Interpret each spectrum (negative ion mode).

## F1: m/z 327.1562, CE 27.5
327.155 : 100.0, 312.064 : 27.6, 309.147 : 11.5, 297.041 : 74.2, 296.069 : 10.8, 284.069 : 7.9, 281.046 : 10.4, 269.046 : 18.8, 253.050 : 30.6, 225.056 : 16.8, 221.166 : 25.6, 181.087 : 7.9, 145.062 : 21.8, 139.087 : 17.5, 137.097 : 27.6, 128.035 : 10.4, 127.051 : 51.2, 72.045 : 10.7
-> Ion formula probably C15H23N2O6-.

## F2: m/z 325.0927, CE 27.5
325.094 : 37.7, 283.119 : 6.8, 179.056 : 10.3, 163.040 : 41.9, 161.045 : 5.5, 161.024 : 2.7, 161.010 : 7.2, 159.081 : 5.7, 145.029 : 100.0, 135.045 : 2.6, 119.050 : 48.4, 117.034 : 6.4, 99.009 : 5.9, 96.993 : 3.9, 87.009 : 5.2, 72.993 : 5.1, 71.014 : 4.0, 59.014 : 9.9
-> [M-H]- of C15H18O8; a weak lead is O=C(C=Cc1ccc(O)cc1)OC1C(O)OC(CO)C(O)C1O or something close to it. Likely class: Cinnamic acids and derivatives. (p = 0.52).
Peak assignments: 325.094: C15H17O8- precursor | 179.056: C6H11O6- loss of C9H6O2 | 163.040: C9H7O3- loss of C6H10O5 | 161.045: C6H9O5- loss of C9H8O3 | 161.010: C5H5O6- loss of C10H12O2 | 145.029: C9H5O2- loss of C6H12O6 | 119.050: C8H7O- | 117.034: C8H5O- | 99.009: C4H3O3- | 87.009: C3H3O3- | 72.993: C2HO3- | 71.014: C3H3O2- | 59.014: C2H3O2-
Structure candidates for C15H18O8 [M-H]-, most likely first: O=C(C=Cc1ccc(O)cc1)OC1C(O)OC(CO)C(O)C1O, p=21% | O=C(C=Cc1ccc(O)cc1)OC1C(CO)OC(O)C(O)C1O, p=3% | something else, p=76%

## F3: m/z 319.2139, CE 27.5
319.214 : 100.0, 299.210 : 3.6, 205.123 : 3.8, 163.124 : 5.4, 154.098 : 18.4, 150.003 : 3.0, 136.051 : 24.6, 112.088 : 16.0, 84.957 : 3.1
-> Small ions: 163.124 C10H15N2-, 136.051 C6H6N3O-, 112.088 C5H10N3-.

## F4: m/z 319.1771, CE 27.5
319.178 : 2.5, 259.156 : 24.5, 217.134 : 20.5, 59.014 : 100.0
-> Mass differences fit C2H4O2 to 259.156. Small ions: 59.014 C2H3O2-. Tentative formulas, best first: C16H23N4O3- 0.31; C15H27O7- 0.30.

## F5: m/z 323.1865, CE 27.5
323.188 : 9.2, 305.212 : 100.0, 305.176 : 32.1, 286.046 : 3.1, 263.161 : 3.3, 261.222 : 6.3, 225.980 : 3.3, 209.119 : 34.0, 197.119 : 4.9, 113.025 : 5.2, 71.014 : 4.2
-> Composition C18H27O5-; not identified further.

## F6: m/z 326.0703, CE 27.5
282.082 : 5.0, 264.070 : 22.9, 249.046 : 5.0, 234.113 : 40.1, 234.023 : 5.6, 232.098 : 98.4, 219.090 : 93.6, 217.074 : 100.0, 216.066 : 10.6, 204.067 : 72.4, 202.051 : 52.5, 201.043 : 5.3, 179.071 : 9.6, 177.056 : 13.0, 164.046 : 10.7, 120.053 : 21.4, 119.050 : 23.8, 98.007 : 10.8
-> Tentative formulas, best first: C14H16NO6S- 0.72. If right, neutral C14H17NO6S, [M-H]-. If C14H16NO6S-: main product ions: 282.082 C13H16NO4S-, 264.070 C13H14NO3S-, 234.113 C13H16NO3-, 234.023 C11H8NO3S-, 232.098 C13H14NO3-, 216.066 C12H10NO3-, 204.067 C11H10NO3-, 202.051 C11H8NO3-, 179.071 C10H11O3-, 177.056 C10H9O3-, 119.050 C8H7O-, 98.007 C4H4NS-.

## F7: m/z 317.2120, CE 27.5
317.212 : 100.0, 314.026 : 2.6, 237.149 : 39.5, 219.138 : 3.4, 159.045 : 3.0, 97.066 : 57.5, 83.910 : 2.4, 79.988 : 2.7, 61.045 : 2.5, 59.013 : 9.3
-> Small ions: 97.066 C6H9O-, 59.013 C2H3O2-.

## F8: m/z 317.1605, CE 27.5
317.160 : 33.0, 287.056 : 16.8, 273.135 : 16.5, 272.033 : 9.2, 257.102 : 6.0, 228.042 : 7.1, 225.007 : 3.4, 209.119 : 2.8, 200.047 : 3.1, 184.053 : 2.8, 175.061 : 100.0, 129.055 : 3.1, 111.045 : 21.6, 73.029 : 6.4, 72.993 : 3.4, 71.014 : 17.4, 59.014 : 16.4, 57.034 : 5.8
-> Ion formula probably C15H25O7-. (p = 0.84).
Peak assignments: 317.160: C15H25O7- precursor | 273.135: C13H21O6- loss of C2H4O | 175.061: C7H11O5- loss of C8H14O2 | 111.045: C6H7O2- | 73.029: C3H5O2- | 71.014: C3H3O2- | 59.014: C2H3O2- | 57.034: C3H5O-

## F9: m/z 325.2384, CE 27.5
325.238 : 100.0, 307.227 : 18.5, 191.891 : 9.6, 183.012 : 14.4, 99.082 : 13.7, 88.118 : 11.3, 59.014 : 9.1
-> Composition C19H33O4-; not identified further.

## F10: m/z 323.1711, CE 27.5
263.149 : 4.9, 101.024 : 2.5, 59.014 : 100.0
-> C14H27O8-; most likely C12H24O6 as [M+CH3COO]-. No structure assigned. (p = 0.89).
Peak assignments: 59.014: C2H3O2-

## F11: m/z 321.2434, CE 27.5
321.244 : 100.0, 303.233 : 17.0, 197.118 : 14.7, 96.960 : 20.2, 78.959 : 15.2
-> C20H33O3-; most likely C20H34O3 as [M-H]-. No structure assigned.

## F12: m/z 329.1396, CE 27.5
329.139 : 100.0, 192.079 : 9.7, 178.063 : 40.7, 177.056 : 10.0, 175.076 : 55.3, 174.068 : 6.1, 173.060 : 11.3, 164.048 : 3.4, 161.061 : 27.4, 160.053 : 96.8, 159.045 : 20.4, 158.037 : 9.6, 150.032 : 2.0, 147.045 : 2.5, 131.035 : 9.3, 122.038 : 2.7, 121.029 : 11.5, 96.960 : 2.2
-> [M-H]- of C19H22O5; a weak lead is Imperanene, COc1cc(C=CC(CO)Cc2ccc(O)c(OC)c2)ccc1O or something close to it. (p = 0.50).
Peak assignments: 329.139: C19H21O5- precursor | 192.079: C11H12O3-• | 178.063: C10H10O3-• | 177.056: C10H9O3- loss of C9H12O2 | 175.076: C11H11O2- loss of C8H10O3 | 173.060: C11H9O2- loss of C8H12O3 | 161.061: C10H9O2- loss of C9H12O3 | 160.053: C10H8O2-• | 159.045: C10H7O2- loss of C9H14O3 | 131.035: C5H7O4- loss of C14H14O | 121.029: C7H5O2-
Structure candidates for C19H22O5 [M-H]-, most likely first: Imperanene, COc1cc(C=CC(CO)Cc2ccc(O)c(OC)c2)ccc1O, p=35% | something else, p=65%

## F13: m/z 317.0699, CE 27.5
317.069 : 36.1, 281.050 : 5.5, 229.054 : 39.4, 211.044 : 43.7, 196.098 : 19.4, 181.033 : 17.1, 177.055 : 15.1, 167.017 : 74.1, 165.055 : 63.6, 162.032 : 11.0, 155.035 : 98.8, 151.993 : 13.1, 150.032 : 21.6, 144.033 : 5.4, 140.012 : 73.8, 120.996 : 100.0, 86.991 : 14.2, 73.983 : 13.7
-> Tentative formulas, best first: C13H17O7S- 0.41.

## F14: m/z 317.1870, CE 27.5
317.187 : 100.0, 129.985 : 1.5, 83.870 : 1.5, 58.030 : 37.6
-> C18H25N2O3-; most likely C18H26N2O3 as [M-H]-. No structure assigned. (p = 0.77).
Peak assignments: 317.187: C18H25N2O3- precursor | 58.030: C2H4NO-

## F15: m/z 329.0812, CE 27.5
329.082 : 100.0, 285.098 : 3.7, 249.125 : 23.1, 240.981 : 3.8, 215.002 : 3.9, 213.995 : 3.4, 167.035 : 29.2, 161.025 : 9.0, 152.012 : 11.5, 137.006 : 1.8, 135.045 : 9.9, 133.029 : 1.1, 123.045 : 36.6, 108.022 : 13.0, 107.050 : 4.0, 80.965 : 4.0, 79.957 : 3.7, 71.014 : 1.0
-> Ion formula probably C13H17N2O6S-. (p = 0.61).
Peak assignments: 329.082: C13H17N2O6S- precursor | 249.125: C13H17N2O3- loss of SO3 | 240.981: C9H5O6S- loss of C4H12N2 | 215.002: C8H7O5S- loss of C5H10N2O | 167.035: C8H7O4- loss of C5H10N2O2S | 161.025: C9H5O3- loss of C4H12N2O3S | 152.012: C7H4O4-• | 137.006: C7H5OS- loss of C6H12N2O5 | 135.045: C8H7O2- loss of C5H10N2O4S | 123.045: C7H7O2- | 108.022: C6H4O2-• | 107.050: C7H7O- | 80.965: HO3S-

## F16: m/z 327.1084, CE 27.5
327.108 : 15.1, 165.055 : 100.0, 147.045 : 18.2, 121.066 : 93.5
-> [M-H]- of C15H20O8; a weak lead is Dihydromelilotoside, O=C(O)CCc1ccccc1OC1OC(CO)C(O)C(O)C1O or something close to it. Likely class: Organooxygen compounds. (p = 0.59).
Peak assignments: 327.108: C15H19O8- precursor | 165.055: C9H9O3- loss of C6H10O5 | 147.045: C9H7O2- loss of C6H12O6 | 121.066: C8H9O-
Structure candidates for C15H20O8 [M-H]-, most likely first: Dihydromelilotoside, O=C(O)CCc1ccccc1OC1OC(CO)C(O)C(O)C1O, p=59% | something else, p=41%

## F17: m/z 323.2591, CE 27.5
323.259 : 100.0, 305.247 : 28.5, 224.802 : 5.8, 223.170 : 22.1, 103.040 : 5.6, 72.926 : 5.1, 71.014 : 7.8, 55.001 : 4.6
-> Small ions: 103.040 C4H7O3-, 71.014 C3H3O2-.

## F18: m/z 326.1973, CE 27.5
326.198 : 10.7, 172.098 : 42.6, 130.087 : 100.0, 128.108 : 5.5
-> Ion formula probably C17H28NO5-. Likely class: Carboxylic acids and derivatives. (p = 0.87).
Peak assignments: 326.198: C17H28NO5- precursor | 172.098: C8H14NO3- loss of C9H14O2 | 130.087: C6H12NO2- loss of C11H16O3 | 128.108: C7H14NO- loss of C10H14O4

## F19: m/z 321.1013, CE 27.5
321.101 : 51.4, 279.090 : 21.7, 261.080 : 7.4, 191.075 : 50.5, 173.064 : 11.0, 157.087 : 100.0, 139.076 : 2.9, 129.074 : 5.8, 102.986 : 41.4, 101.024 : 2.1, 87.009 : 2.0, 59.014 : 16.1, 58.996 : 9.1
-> Mass differences fit C2H2O to 279.090. Small ions: 59.014 C2H3O2-. Tentative formulas, best first: C13H21O7S- 0.38.

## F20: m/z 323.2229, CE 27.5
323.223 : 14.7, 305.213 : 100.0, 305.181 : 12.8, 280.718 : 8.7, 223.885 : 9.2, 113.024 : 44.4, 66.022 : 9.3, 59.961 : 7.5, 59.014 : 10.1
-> C19H31O4-; most likely C19H32O4 as [M-H]-. No structure assigned. (p = 0.80).
Peak assignments: 323.223: C19H31O4- precursor | 305.213: C19H29O3- loss of H2O | 113.024: C5H5O3- | 59.014: C2H3O2-

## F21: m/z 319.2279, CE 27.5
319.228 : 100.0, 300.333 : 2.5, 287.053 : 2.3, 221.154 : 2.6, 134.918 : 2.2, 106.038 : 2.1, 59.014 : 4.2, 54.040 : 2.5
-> Composition C20H31O3-; not identified further.

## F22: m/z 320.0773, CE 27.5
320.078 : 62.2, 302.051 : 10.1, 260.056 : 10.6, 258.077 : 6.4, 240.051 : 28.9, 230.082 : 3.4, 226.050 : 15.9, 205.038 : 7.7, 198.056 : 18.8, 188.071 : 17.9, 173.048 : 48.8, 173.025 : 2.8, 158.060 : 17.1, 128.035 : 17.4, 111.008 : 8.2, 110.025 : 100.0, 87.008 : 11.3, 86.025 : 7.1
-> Ion formula probably C15H14NO7-. (p = 0.84).
Peak assignments: 320.078: C15H14NO7- precursor | 260.056: C13H10NO5- loss of C2H4O2 | 258.077: C14H12NO4- loss of CH2O3 | 240.051: C10H10NO6- loss of C5H4O | 198.056: C12H8NO2- loss of C3H6O5 | 188.071: C11H10NO2- loss of C4H4O5 | 173.048: C10H7NO2-• | 158.060: C10H8NO- loss of C5H6O6 | 128.035: C5H6NO3- loss of C10H8O4 | 111.008: C5H3O3- | 110.025: C5H4NO2- | 87.008: C3H3O3- | 86.025: C3H4NO2-

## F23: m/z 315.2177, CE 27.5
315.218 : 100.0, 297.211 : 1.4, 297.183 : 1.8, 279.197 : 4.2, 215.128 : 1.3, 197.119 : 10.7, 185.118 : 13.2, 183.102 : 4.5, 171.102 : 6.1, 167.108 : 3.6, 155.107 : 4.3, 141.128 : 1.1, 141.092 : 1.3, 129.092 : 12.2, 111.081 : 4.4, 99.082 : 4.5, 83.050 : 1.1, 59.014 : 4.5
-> Likely the lipid FA 17:1;O3 (C17H32O5, [M-H]-). (p = 0.76).
Peak assignments: 315.218: C17H31O5- precursor | 279.197: C17H27O3- loss of 2 H2O | 197.119: C11H17O3- loss of C6H14O2 | 185.118: C10H17O3- loss of C7H14O2 | 183.102: C10H15O3- loss of C7H16O2 | 167.108: C10H15O2- loss of C7H16O3 | 155.107: C9H15O2- loss of C8H16O3 | 141.128: C9H17O- loss of C8H14O4 | 141.092: C8H13O2- loss of C9H18O3 | 129.092: C7H13O2- loss of C10H18O3 | 111.081: C7H11O- | 99.082: C6H11O- | 83.050: C5H7O- | 59.014: C2H3O2-

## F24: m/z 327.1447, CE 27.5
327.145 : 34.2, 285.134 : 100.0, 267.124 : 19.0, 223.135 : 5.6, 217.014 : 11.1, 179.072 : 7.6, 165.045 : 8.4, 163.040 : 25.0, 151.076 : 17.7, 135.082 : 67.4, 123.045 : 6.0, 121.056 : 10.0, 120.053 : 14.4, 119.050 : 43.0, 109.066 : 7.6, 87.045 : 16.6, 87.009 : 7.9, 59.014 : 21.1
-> Ion formula probably C16H23O7-. (p = 0.86).
Peak assignments: 327.145: C16H23O7- precursor | 285.134: C14H21O6- loss of C2H2O | 267.124: C14H19O5- loss of C2H4O2 | 223.135: C13H19O3- loss of C3H4O4 | 179.072: C10H11O3- loss of C6H12O4 | 163.040: C9H7O3- loss of C7H16O4 | 151.076: C9H11O2- loss of C7H12O5 | 135.082: C9H11O- loss of C7H12O6 | 123.045: C7H7O2- | 119.050: C8H7O- | 109.066: C7H9O- | 87.045: C4H7O2- | 87.009: C3H3O3- | 59.014: C2H3O2-

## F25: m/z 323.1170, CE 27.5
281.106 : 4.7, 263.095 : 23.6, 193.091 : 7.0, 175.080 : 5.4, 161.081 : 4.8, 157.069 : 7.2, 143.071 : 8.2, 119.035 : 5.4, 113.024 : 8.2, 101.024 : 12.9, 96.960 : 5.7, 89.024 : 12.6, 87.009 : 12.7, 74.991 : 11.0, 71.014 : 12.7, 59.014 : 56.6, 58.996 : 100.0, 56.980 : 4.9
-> Ion formula probably C13H23O7S-. (p = 0.58).
Peak assignments: 281.106: C11H21O6S- loss of C2H2O | 193.091: C8H17O3S- loss of C5H6O4 | 175.080: C8H15O2S- loss of C5H8O5 | 161.081: C7H13O4- loss of C6H10O3S | 157.069: C8H13OS- loss of C5H10O6 | 143.071: C7H11O3- loss of C6H12O4S | 119.035: C4H7O4- | 113.024: C5H5O3- | 101.024: C4H5O3- | 96.960: HO4S- | 89.024: C3H5O3- | 87.009: C3H3O3- | 74.991: C2H3OS- | 71.014: C3H3O2- | 59.014: C2H3O2- | 58.996: C2H3S- | 56.980: C2HS-

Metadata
Species named by the depositors: Selaginella moellendorffii
Mass spectrometer: Q Exactive
Dataset: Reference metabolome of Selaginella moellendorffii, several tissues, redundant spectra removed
